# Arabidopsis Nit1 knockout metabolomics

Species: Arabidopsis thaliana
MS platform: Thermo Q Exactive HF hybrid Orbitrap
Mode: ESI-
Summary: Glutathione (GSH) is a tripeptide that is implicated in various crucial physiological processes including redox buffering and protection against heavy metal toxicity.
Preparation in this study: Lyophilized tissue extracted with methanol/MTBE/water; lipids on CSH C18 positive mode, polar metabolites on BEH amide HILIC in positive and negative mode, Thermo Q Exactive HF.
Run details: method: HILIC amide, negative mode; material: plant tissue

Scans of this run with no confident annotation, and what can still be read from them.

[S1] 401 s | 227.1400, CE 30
227.140   100 "C11H19N2O3- (precursor)"; 99.008   67 "C4H3O3- loss of C7H16N2"; 112.987   48; 111.008   24 "C5H3O3- loss of C6H16N2"; 173.008   18; 129.018   14; 57.033   10 "C3H5O- loss of C8H14N2O2"; 71.013   10 "C3H3O2- loss of C8H16N2O"; 209.129   9; 85.028   7 "C4H5O2- loss of C7H14N2O"; 128.034   7 "C5H6NO3- loss of C6H13N"; 83.013   5 "C4H3O2- loss of C7H16N2O"; 142.998   5; 183.150   3 "C10H19N2O- loss of CO2"; 73.028   3 "C3H5O2- loss of C8H14N2O"; 84.044   3 "C4H6NO- loss of C7H13NO2"; 191.019   3
Call: Likely formula C11H20N2O3 ([M-H]-, ion C11H19N2O3-). The spectrum may be mixed.
Ranked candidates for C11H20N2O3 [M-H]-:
- 2-amino-5-(cyclohexylamino)-5-oxopentanoic acid, NC(CCC(=O)NC1CCCCC1)C(=O)O, p=0.44
- other, p=0.56

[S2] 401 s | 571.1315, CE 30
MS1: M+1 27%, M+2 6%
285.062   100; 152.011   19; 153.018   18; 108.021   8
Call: Composition C24H27O16-; not identified further.

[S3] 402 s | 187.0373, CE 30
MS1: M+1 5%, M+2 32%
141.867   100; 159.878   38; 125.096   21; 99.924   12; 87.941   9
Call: Reads as inorganic or metal-containing ion.

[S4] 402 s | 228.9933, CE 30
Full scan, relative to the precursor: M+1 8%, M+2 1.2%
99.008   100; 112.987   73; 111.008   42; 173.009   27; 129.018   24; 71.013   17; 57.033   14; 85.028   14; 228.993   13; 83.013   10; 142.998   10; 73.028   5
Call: Likely formula C6H9ClO7 ([M-H]-, ion C6H8ClO7-). The selected precursor is its M+2 isotope peak.

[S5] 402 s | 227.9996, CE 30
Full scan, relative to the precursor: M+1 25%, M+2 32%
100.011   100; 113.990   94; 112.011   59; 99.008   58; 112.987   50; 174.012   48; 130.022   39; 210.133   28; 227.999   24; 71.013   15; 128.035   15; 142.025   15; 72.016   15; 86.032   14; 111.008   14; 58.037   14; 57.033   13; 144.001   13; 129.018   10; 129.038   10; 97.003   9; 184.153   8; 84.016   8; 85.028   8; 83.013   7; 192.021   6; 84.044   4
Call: Ion formula probably C6H8ClO7-. The selected precursor is its M+1 isotope peak.

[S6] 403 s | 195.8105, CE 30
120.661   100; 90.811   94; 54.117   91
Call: Reads as inorganic or metal-containing ion. This scan alone may not settle the call.

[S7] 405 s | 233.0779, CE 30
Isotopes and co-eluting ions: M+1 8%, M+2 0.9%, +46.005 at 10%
143.045   100 "C5H7N2O3- loss of C3H6O3"; 115.050   22 "C4H7N2O2- loss of C4H6O4"; 125.035   21 "C5H5N2O2- loss of C3H8O4"; 101.035   9 "C3H5N2O2- loss of C5H8O4"; 87.055   9 "C3H7N2O- loss of C5H6O5"; 84.008   6 "C3H2NO2- loss of C5H11NO4"
Call: Tentatively O=CNCC(=O)NC1OC(CO)C(O)C1O (C8H14N2O6, [M-H]-).
Ranked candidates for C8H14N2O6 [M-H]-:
- O=CNCC(=O)NC1OC(CO)C(O)C1O, p=0.54
- NC(=O)CN(C=O)C1OC(CO)C(O)C1O, p=0.03
- O=CNCC(=O)NC1OCC(O)C(O)C1O (in silico), p=0.03
- other, p=0.40

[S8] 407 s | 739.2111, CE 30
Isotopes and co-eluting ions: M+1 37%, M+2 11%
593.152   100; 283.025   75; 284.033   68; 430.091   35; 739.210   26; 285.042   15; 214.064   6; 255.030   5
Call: Composition C33H39O19-; not identified further.

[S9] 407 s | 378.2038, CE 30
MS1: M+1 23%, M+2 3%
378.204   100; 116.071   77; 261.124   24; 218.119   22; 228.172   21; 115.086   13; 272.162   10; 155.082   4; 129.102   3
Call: Small ions: 116.071 C5H10NO2-, 115.086 C5H11N2O-. Formula: undetermined. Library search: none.

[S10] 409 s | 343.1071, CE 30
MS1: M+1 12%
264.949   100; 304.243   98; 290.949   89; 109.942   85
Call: Ion formula probably C12H23O9S-. This scan alone may not settle the call. Much of the strong signal is not assigned to this ion.

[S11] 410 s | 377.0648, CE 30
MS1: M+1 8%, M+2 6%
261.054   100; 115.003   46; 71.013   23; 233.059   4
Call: Small ions: 115.003 C4H3O4-, 71.013 C3H3O2-. Formula candidates: C17H17N2O4S2- 0.21; C21H13O7- 0.18. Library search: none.

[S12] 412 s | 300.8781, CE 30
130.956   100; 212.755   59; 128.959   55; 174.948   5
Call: Reads as inorganic or metal-containing ion.

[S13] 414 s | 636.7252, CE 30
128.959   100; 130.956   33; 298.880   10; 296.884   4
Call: Reads as inorganic or metal-containing ion.

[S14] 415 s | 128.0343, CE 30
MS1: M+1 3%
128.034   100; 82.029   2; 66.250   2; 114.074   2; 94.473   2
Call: Ion formula probably C5H6NO3-. This scan alone may not settle the call.

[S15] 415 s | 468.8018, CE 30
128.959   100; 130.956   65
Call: Reads as inorganic or metal-containing ion. This scan alone may not settle the call.
